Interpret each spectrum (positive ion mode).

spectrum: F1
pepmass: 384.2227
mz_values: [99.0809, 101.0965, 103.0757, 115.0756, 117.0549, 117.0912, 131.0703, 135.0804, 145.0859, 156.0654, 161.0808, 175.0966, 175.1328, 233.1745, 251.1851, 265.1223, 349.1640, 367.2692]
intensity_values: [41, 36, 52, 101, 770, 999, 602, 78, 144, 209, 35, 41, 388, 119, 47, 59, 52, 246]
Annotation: Tentative composition C16H34NO9+. (p = 0.75). Eluted at 372 s.
Peak formulas, by exact mass: 251.1851: C12H27O5+; 233.1745: C12H25O4+; 175.1328: C9H19O3+; 175.0966: C8H15O4+; 156.0654: C7H10NO3+; 145.0859: C7H13O3+; 135.0804: C9H11O+; 131.0703: C6H11O3+; 117.0912: C6H13O2+; 117.0549: C5H9O3+; 115.0756: C6H11O2+; 103.0757: C5H11O2+; 99.0809: C6H11O+

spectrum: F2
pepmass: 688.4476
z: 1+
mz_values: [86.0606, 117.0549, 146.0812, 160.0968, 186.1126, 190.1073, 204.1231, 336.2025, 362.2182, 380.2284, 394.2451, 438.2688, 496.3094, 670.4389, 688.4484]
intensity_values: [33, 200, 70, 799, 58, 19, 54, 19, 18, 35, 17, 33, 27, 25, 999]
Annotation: Small ions: 160.0968 C7H14NO3+, 146.0812 C6H12NO3+, 117.0549 C5H9O3+. No formula scored well. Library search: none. Eluted at 371 s.

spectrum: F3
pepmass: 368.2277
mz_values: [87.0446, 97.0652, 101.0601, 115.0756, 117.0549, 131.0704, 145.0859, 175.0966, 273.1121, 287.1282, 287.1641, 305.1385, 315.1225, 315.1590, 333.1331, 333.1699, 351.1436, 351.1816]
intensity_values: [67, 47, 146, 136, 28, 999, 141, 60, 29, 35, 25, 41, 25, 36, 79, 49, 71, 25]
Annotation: Ion C16H34NO8+, likely [M+NH4]+ of C16H30O8; structure open. (p = 0.84). Eluted at 327 s.
Peak formulas, by exact mass: 175.0966: C8H15O4+; 145.0859: C7H13O3+; 131.0704: C6H11O3+; 115.0756: C6H11O2+; 101.0601: C5H9O2+; 97.0652: C6H9O+; 87.0446: C4H7O2+

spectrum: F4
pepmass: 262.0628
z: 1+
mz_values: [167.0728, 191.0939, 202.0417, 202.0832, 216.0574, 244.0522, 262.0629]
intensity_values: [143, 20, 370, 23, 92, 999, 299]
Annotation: [M+H]+ of C14H12ClNO2, probably 3-(4-chlorophenyl)-3-pyridin-2-ylpropanoic acid, O=C(O)CC(c1ccc(Cl)cc1)c1ccccn1. Likely class: Phenylpropanoic acids. (p = 0.79). Eluted at 356 s.
Peak formulas, by exact mass: 262.0629: C14H13ClNO2+ precursor; 244.0522: C14H11ClNO+ loss of H2O; 216.0574: C13H11ClN+ loss of CH2O2; 202.0417: C12H9ClN+ (piece *C(c1ccc(Cl)cc1)c1ccccn1); 167.0728: C12H9N+•
Chance of each structure for C14H12ClNO2 [M+H]+: 3-(4-chlorophenyl)-3-pyridin-2-ylpropanoic acid, O=C(O)CC(c1ccc(Cl)cc1)c1ccccn1 (0.79); not listed (0.21)

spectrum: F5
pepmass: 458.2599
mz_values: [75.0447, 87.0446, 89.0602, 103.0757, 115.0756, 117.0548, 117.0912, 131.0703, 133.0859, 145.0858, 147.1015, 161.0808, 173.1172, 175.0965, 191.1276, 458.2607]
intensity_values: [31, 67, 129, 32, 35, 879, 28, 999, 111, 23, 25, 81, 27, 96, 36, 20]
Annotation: [M+NH4]+ of C19H36O11; a weak lead is COC(=O)CCOCCOCCOCCOCCOCCOCCOCC(=O)OC or something close to it. Likely class: Carboxylic acids and derivatives. (p = 0.51). Eluted at 344 s.
Peak formulas, by exact mass: 458.2607: C19H40NO11+ precursor; 175.0965: C8H15O4+; 161.0808: C7H13O4+; 133.0859: C6H13O3+; 131.0703: C6H11O3+; 117.0548: C5H9O3+; 89.0602: C4H9O2+; 87.0446: C4H7O2+
Chance of each structure: NOCCOCCOCCOCCOCCOCCOCCOCCOCCC(=O)O as [M+H]+ (0.11); COC(=O)CCOCCOCCOCCOCCOCCOCCOCC(=O)OC as [M+NH4]+ (0.04); not listed (0.85)

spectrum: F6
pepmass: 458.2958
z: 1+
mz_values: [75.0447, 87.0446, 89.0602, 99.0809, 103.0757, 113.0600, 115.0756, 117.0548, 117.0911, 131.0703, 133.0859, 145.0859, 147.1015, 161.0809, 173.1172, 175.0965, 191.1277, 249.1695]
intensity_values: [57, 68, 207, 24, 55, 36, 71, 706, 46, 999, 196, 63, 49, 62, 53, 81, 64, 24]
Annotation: Ion C20H44NO10+, likely [M+NH4]+ of C20H40O10; structure open. (p = 0.82). Eluted at 348 s.
Peak formulas, by exact mass: 191.1277: C9H19O4+; 175.0965: C8H15O4+; 173.1172: C9H17O3+; 161.0809: C7H13O4+; 147.1015: C7H15O3+; 145.0859: C7H13O3+; 133.0859: C6H13O3+; 131.0703: C6H11O3+; 117.0911: C6H13O2+; 117.0548: C5H9O3+; 115.0756: C6H11O2+; 103.0757: C5H11O2+; 89.0602: C4H9O2+; 87.0446: C4H7O2+; 75.0447: C3H7O2+

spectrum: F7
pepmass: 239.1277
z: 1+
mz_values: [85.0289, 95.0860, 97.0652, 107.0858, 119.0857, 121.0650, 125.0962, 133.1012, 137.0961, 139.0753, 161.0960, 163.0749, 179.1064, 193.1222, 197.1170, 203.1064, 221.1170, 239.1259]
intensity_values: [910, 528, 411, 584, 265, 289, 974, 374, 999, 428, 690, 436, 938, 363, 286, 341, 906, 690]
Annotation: Mass differences fit H2O to 221.1170, CH2O2 to 193.1222, C2H4O2 to 179.1064, C5H8O4 to 107.0858. Small ions: 161.0960 C11H13O+, 137.0961 C9H13O+, 133.1012 C10H13+, 125.0962 C8H13O+, 121.0650 C8H9O+, 119.0857 C9H11+, 107.0858 C8H11+, 97.0652 C6H9O+, 95.0860 C7H11+, 85.0289 C4H5O2+. No formula scored well. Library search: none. Eluted at 361 s.

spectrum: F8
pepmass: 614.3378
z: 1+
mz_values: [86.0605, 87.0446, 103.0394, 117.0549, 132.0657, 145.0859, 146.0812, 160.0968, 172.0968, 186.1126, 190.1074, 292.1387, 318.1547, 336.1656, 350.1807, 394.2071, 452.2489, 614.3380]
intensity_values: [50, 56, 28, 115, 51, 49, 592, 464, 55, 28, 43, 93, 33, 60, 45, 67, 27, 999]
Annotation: Formula candidates: C27H52NO14+ (score 0.88, explains 94%). Under C27H52NO14+: peaks explained: 452.2489 C20H38NO10+, 394.2071 C17H32NO9+, 350.1807 C15H28NO8+, 336.1656 C14H26NO8+, 318.1547 C14H24NO7+, 292.1387 C12H22NO7+, 190.1074 C8H16NO4+, 186.1126 C9H16NO3+, 172.0968 C8H14NO3+, 160.0968 C7H14NO3+, 145.0859 C7H13O3+, 117.0549 C5H9O3+, 103.0394 C4H7O3+, 87.0446 C4H7O2+. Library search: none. Eluted at 368 s.

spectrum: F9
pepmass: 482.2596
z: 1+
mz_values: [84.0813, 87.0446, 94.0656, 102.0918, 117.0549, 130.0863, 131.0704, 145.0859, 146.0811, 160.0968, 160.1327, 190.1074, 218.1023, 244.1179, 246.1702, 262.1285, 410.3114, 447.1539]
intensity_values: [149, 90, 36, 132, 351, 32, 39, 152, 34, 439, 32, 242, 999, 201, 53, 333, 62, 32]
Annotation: Formula candidates: C21H40NO11+ (score 0.87, explains 89%). Under C21H40NO11+: main product ions: 262.1285 C11H20NO6+, 246.1702 C12H24NO4+, 244.1179 C11H18NO5+, 218.1023 C9H16NO5+, 190.1074 C8H16NO4+, 160.0968 C7H14NO3+, 145.0859 C7H13O3+, 117.0549 C5H9O3+, 87.0446 C4H7O2+. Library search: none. Eluted at 341 s.

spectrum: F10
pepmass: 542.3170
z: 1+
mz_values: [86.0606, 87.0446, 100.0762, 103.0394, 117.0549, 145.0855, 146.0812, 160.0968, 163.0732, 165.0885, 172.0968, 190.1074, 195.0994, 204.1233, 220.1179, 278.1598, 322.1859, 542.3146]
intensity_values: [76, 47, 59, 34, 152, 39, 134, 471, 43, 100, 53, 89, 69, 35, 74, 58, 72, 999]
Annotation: Small ions: 172.0968 C8H14NO3+, 160.0968 C7H14NO3+, 146.0812 C6H12NO3+, 117.0549 C5H9O3+, 103.0394 C4H7O3+, 100.0762 C5H10NO+, 87.0446 C4H7O2+, 86.0606 C4H8NO+. No formula scored well. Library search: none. Eluted at 332 s.

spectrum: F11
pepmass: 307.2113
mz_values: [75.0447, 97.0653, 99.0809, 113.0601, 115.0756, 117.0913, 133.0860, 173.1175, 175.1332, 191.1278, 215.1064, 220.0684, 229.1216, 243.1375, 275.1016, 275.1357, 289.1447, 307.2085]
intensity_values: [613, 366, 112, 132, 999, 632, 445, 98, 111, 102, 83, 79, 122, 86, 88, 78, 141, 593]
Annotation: Small ions: 173.1175 C9H17O3+, 133.0860 C6H13O3+, 117.0913 C6H13O2+, 115.0756 C6H11O2+, 99.0809 C6H11O+, 97.0653 C6H9O+. No formula scored well. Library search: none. Eluted at 329 s.

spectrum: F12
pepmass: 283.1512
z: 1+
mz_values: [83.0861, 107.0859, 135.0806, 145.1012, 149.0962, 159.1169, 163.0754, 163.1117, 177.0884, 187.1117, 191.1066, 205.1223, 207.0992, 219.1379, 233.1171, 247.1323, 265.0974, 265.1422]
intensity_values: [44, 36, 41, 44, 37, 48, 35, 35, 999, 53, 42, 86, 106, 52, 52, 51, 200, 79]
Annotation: Tentative composition C11H19N6O3+. Another ion of the same compound would help confirm this. (p = 0.80). Eluted at 348 s.
Peak formulas, by exact mass: 265.1422: C11H17N6O2+ loss of H2O; 207.0992: C8H11N6O+ loss of C3H8O2; 177.0884: C7H9N6+; 83.0861: C6H11+

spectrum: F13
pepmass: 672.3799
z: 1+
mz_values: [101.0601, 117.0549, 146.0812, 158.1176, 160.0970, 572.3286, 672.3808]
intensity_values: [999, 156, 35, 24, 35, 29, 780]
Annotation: Formula candidates: C30H58NO15+ (score 0.90, explains 91%). Under C30H58NO15+: fragments: 117.0549 C5H9O3+, 101.0601 C5H9O2+. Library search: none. Eluted at 338 s.

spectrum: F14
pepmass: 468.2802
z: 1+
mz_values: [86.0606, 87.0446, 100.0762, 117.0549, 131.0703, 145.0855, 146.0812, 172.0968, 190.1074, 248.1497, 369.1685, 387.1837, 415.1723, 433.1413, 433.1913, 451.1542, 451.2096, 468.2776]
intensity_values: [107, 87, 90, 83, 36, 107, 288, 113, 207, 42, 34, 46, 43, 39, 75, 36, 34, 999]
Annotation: Formula candidates: C21H42NO10+ (score 0.70, explains 56%). Under C21H42NO10+: main product ions: 248.1497 C11H22NO5+, 190.1074 C8H16NO4+, 172.0968 C8H14NO3+, 145.0855 C7H13O3+, 131.0703 C6H11O3+, 117.0549 C5H9O3+, 87.0446 C4H7O2+. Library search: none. Eluted at 354 s.

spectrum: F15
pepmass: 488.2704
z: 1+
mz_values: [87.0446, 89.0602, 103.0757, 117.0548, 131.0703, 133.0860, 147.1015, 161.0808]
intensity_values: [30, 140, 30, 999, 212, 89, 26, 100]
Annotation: Ion C20H42NO12+, likely [M+NH4]+ of C20H38O12; structure open. Likely class: Carboxylic acids and derivatives. (p = 0.98). Eluted at 326 s.
Peak formulas, by exact mass: 161.0808: C7H13O4+; 133.0860: C6H13O3+; 131.0703: C6H11O3+; 117.0548: C5H9O3+; 89.0602: C4H9O2+
Chance of each structure for C20H38O12 [M+NH4]+: O=C(O)CCOCCOCCOCCOCCOCCOCCOCCOCCC(=O)O (0.30); COC(=O)COCCOCCOCCOCCOCCOCCOCCOCC(=O)OC (0.30); not listed (0.40)

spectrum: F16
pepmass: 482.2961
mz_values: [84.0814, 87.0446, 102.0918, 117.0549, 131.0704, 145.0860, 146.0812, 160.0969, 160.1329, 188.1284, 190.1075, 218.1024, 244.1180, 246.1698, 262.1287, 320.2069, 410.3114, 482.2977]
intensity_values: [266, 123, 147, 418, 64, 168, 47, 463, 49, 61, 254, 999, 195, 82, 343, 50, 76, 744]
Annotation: Tentative composition C22H44NO10+. (p = 0.56). Eluted at 345 s.
Peak formulas, by exact mass: 482.2977: C22H44NO10+ precursor; 410.3114: C20H44NO7+ loss of C2O3; 320.2069: C15H30NO6+; 262.1287: C11H20NO6+; 246.1698: C12H24NO4+; 244.1180: C11H18NO5+; 218.1024: C9H16NO5+; 190.1075: C8H16NO4+; 188.1284: C9H18NO3+; 160.1329: C8H18NO2+; 160.0969: C7H14NO3+; 146.0812: C6H12NO3+; 145.0860: C7H13O3+; 131.0704: C6H11O3+; 117.0549: C5H9O3+; 102.0918: C5H12NO+; 87.0446: C4H7O2+; 84.0814: C5H10N+

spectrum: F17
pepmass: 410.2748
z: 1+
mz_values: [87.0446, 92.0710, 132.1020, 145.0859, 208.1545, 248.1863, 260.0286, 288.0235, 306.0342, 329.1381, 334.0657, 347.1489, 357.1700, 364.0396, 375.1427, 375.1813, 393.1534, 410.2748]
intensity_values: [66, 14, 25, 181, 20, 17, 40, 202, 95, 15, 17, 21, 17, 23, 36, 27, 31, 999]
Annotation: Small ions: 145.0859 C7H13O3+, 132.1020 C6H14NO2+, 92.0710 C3H10NO2+, 87.0446 C4H7O2+. No formula scored well. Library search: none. Eluted at 345 s.

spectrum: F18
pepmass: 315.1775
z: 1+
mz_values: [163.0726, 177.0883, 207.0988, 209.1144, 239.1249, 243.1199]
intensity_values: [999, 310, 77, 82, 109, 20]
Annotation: Tentative composition C12H23N6O4+. Another ion of the same compound would help confirm this. (p = 0.71). Eluted at 350 s.
Peak formulas, by exact mass: 239.1249: C9H15N6O2+ loss of C3H8O2; 209.1144: C8H13N6O+; 177.0883: C6H13N2O4+

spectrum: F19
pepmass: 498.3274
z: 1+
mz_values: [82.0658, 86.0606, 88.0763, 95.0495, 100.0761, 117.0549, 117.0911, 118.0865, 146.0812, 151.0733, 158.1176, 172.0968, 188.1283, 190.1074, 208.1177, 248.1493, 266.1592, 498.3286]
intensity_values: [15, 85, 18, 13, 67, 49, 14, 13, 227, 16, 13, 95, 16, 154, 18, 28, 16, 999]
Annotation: Tentative composition C23H48NO10+. (p = 0.56). Eluted at 326 s.
Peak formulas, by exact mass: 498.3286: C23H48NO10+ precursor; 248.1493: C11H22NO5+; 208.1177: C8H18NO5+; 190.1074: C8H16NO4+; 188.1283: C9H18NO3+; 172.0968: C8H14NO3+; 158.1176: C8H16NO2+; 146.0812: C6H12NO3+; 118.0865: C5H12NO2+; 117.0911: C6H13O2+; 117.0549: C5H9O3+; 100.0761: C5H10NO+; 95.0495: C6H7O+; 88.0763: C4H10NO+; 86.0606: C4H8NO+; 82.0658: C5H8N+

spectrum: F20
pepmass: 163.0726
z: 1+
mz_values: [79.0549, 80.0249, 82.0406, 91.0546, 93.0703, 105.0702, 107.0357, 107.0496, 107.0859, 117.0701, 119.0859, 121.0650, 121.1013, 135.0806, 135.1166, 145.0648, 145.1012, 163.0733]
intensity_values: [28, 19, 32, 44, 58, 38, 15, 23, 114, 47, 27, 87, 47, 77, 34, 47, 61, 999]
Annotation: Small ions: 121.0650 C8H9O+, 107.0859 C8H11+, 107.0496 C7H7O+, 107.0357 C4H3N4+, 93.0703 C7H9+, 91.0546 C7H7+, 82.0406 C3H4N3+, 80.0249 C3H2N3+. No formula scored well. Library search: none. Eluted at 341 s.

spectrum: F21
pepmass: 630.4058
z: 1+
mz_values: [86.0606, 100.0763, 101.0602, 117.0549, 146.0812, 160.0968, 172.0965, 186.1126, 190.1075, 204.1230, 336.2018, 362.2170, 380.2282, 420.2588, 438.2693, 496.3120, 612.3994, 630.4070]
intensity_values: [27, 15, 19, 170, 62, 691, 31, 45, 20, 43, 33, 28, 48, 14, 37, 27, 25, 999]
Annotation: Small ions: 160.0968 C7H14NO3+, 146.0812 C6H12NO3+, 117.0549 C5H9O3+. No formula scored well. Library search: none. Eluted at 337 s.

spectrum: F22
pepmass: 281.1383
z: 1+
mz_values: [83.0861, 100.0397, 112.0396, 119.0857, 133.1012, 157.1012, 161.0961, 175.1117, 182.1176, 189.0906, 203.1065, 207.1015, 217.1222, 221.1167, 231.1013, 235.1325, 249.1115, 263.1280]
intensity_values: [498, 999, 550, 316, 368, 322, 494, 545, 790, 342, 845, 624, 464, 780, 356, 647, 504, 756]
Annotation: Mass differences fit H2O to 263.1280, CH2O2 to 235.1325, C2H4O2 to 221.1167, CH2O2 + H2O to 217.1222. Small ions: 161.0961 C11H13O+, 157.1012 C12H13+, 133.1012 C10H13+, 119.0857 C9H11+, 100.0397 C4H6NO2+, 83.0861 C6H11+. No formula scored well. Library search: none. Eluted at 367 s.

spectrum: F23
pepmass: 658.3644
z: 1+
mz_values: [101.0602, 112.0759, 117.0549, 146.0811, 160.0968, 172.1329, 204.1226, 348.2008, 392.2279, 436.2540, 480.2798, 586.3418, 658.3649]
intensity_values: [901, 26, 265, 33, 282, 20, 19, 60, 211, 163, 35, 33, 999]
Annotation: Small ions: 160.0968 C7H14NO3+, 117.0549 C5H9O3+, 101.0602 C5H9O2+. No formula scored well. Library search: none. Eluted at 339 s.

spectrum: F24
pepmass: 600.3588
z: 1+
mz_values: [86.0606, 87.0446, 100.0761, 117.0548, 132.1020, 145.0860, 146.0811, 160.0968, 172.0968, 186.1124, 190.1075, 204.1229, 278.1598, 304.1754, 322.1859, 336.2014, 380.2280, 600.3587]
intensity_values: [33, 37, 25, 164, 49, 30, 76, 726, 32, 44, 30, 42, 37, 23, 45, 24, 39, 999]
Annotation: Formula candidates: C27H54NO13+ (score 0.75, explains 100%); C31H56NO6P2+ (score 0.20, explains 100%). Under C27H54NO13+: assigned ions: 380.2280 C17H34NO8+, 322.1859 C14H28NO7+, 278.1598 C12H24NO6+, 204.1229 C9H18NO4+, 190.1075 C8H16NO4+, 186.1124 C9H16NO3+, 172.0968 C8H14NO3+, 160.0968 C7H14NO3+, 146.0811 C6H12NO3+, 145.0860 C7H13O3+, 132.1020 C6H14NO2+, 117.0548 C5H9O3+, 87.0446 C4H7O2+, 86.0606 C4H8NO+. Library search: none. Eluted at 361 s.

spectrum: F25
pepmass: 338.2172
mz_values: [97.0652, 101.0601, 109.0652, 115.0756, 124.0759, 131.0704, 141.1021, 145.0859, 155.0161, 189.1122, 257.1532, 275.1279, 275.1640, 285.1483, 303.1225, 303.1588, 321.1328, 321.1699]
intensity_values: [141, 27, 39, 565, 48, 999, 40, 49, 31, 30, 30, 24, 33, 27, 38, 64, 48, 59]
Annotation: Ion C15H32NO7+, likely [M+NH4]+ of C15H28O7; structure open. (p = 0.88). Eluted at 370 s.
Peak formulas, by exact mass: 145.0859: C7H13O3+; 131.0704: C6H11O3+; 115.0756: C6H11O2+; 97.0652: C6H9O+

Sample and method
Source given for the study: environmental samples
MS platform: Q Exactive
Preparation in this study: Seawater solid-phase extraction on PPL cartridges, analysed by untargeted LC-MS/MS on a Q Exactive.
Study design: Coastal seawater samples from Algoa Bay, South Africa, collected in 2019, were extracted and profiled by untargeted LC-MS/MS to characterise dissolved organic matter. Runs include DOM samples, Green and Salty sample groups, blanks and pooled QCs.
Material: coastal sea water DOM
Extract: PPL solid-phase extraction
Data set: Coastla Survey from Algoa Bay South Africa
